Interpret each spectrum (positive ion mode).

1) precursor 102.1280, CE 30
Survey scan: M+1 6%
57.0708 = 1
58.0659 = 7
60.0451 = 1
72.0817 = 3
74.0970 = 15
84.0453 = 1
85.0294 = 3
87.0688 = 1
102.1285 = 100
Fragments: 74.0970 C4H12N+, 72.0817 C4H10N+, 58.0659 C3H8N+, 57.0708 C4H9+. Likely Triethylamine, CCN(CC)CC (C6H15N, [M+H]+). Class: Organonitrogen compounds. Estimated probability 0.75. RT = 417 s.
Chance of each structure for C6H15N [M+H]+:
  Triethylamine, CCN(CC)CC, p=75%
  none of these, p=25%

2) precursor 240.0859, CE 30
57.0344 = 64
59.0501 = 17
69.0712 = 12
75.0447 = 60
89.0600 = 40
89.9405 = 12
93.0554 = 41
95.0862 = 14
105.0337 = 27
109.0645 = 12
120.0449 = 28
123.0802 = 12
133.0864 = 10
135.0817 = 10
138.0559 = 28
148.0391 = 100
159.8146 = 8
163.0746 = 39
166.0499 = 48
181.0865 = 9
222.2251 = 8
Fragments: 148.0391 C8H6NO2+, 57.0344 C3H5O+. C11H14NO5+; most likely C11H13NO5 as [M+H]+. No structure assigned. Estimated probability 0.86. RT = 419 s

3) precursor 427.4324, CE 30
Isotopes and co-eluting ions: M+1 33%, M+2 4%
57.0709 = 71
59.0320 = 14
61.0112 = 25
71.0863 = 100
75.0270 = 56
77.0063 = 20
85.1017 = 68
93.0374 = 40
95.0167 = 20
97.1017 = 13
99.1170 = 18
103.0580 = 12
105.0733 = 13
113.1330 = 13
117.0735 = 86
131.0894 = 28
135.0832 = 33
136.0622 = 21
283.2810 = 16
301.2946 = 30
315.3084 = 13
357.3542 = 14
Small ions: 136.0622 C5H6N5+, 85.1017 C6H13+, 71.0863 C5H11+. RT = 417 s

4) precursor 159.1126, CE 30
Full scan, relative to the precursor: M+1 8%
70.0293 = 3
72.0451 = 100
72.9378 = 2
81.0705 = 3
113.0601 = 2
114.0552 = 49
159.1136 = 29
Fragment formulas: 114.0552 C5H8NO2+, 72.0451 C3H6NO+. [M+H]+ of C7H14N2O2; a weak lead is N,N-dimethylmorpholine-4-carboxamide, CN(C)C(=O)N1CCOCC1 or something close to it. Estimated probability 0.51. RT = 418 s.
Chance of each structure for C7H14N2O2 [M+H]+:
  N,N-dimethylmorpholine-4-carboxamide, CN(C)C(=O)N1CCOCC1, p=39%
  none of these, p=61%

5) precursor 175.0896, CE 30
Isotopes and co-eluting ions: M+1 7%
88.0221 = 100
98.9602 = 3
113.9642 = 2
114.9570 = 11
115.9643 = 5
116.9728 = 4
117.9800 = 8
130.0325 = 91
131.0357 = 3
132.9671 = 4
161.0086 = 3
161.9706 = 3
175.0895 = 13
C7H15N2OS+; most likely C7H14N2OS as [M+H]+. No structure assigned. Estimated probability 0.89. RT = 421 s.
Chance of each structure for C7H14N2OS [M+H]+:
  N,N-dimethylmorpholine-4-carbothioamide, CN(C)C(=S)N1CCOCC1, p=37%
  none of these, p=63%

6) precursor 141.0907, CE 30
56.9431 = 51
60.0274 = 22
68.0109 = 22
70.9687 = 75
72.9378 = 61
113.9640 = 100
The ion is C8H13O2+. A better scan would help confirm this. Much of the strong signal is not assigned to this ion. RT = 420 s

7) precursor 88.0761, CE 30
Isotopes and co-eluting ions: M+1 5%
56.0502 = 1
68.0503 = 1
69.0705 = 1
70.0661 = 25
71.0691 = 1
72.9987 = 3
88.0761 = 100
Neutral losses: H2O to 70.0661. RT = 420 s

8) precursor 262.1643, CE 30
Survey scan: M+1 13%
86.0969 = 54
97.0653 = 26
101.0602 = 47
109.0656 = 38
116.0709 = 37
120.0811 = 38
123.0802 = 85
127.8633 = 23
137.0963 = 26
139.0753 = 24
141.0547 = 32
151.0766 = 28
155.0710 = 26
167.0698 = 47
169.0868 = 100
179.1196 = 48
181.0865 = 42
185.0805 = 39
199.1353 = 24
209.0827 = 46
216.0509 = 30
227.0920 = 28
Peaks explained: 169.0868 C9H13O3+, 123.0802 C8H11O+. Best ion formula, uncertain: C12H24NO5+. Estimated probability 0.70. RT = 418 s

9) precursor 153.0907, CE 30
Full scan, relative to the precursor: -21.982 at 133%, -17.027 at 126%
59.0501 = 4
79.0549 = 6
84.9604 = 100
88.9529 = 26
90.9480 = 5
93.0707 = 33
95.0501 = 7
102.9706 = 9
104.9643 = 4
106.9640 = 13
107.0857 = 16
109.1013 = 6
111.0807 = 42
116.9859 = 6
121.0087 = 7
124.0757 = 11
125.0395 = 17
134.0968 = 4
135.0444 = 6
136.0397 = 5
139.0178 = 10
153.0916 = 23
Main product ions: 111.0807 C7H11O+, 107.0857 C8H11+, 93.0707 C7H9+. C9H13O2+; most likely C9H12O2 as [M+H]+. No structure assigned. Much of the strong signal is not assigned to this ion. RT = 419 s

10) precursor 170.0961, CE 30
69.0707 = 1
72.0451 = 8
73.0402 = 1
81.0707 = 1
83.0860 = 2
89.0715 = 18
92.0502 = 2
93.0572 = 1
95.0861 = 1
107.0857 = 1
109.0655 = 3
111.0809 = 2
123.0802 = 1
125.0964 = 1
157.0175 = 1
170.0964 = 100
Main product ions: 92.0502 C6H6N+, 81.0707 C6H9+. The ion is C12H12N+. RT = 419 s

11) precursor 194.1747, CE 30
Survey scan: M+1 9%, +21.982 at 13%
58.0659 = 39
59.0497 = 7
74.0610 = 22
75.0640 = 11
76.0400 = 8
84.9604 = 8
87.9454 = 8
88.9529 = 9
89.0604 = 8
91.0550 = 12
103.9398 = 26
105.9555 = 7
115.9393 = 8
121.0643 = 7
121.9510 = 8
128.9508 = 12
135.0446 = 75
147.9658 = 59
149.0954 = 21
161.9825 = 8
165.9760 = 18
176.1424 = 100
Best ion formula, uncertain: C9H24NO3+. The call may need more than this one scan. RT = 419 s

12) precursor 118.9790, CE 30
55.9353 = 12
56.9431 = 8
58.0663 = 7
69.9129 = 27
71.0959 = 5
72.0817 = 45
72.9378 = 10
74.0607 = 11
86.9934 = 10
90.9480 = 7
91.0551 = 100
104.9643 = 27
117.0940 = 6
Reads as inorganic or metal-containing ion. A better scan would help confirm this. Estimated probability 0.78. RT = 422 s

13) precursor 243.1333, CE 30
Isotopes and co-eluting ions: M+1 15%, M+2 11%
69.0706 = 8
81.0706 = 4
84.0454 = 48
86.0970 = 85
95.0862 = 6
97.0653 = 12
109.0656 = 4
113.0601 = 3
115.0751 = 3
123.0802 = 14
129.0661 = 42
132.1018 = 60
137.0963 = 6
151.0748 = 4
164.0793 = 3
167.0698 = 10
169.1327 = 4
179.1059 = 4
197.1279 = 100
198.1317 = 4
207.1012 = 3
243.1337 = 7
Fragment formulas: 132.1018 C6H14NO2+, 86.0970 C5H12N+. C11H19N2O4+; most likely C11H18N2O4 as [M+H]+. No structure assigned. Estimated probability 0.81. RT = 418 s.
Chance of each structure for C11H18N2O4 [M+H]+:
  3-(5-butan-2-yl-3,6-dioxopiperazin-2-yl)propanoic acid, CCC(C)C1NC(=O)C(CCC(=O)O)NC1=O, p=4%
  PyroglutamylIsoleucine, CCC(C)C(NC(=O)C1CCC(=O)N1)C(=O)O, p=4%
  Pyroglutamylleucine, CC(C)CC(NC(=O)C1CCC(=O)N1)C(=O)O, p=4%
  none of these, p=88%

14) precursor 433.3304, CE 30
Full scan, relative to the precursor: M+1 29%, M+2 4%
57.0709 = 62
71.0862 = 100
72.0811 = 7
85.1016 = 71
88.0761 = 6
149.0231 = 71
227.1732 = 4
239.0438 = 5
Peaks explained: 149.0231 C8H5O3+, 85.1016 C6H13+, 71.0862 C5H11+, 57.0709 C4H9+. C27H45O4+; most likely C27H44O4 as [M+H]+. No structure assigned. Class: Benzene and substituted derivatives. Estimated probability 0.92. RT = 420 s.
Chance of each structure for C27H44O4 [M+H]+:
  CC(C)CCCCCCCOC(=O)c1ccccc1C(=O)OCCCCCCC(C)C, p=14%
  2-O-decyl 1-O-nonyl benzene-1,2-dicarboxylate, CCCCCCCCCCOC(=O)c1ccccc1C(=O)OCCCCCCCCC, p=9%
  none of these, p=77%

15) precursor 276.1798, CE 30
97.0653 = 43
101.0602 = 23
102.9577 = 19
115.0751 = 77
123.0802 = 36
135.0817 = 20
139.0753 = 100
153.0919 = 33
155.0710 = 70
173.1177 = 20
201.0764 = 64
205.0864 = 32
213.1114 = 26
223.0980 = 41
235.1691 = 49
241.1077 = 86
Fragment formulas: 139.0753 C8H11O2+, 123.0802 C8H11O+, 115.0751 C6H11O2+, 97.0653 C6H9O+. Best ion formula, uncertain: C13H26NO5+. Much of the strong signal is not assigned to this ion. RT = 417 s

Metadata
Organism or sample type: Homo sapiens
Acquired on: Agilent 6545 QTOF
Extract: 80% methanol
Genotype: KDM2B knockdown (shKDM2B)
Material: breast cancer cells
Strain: MDA-MB-231
This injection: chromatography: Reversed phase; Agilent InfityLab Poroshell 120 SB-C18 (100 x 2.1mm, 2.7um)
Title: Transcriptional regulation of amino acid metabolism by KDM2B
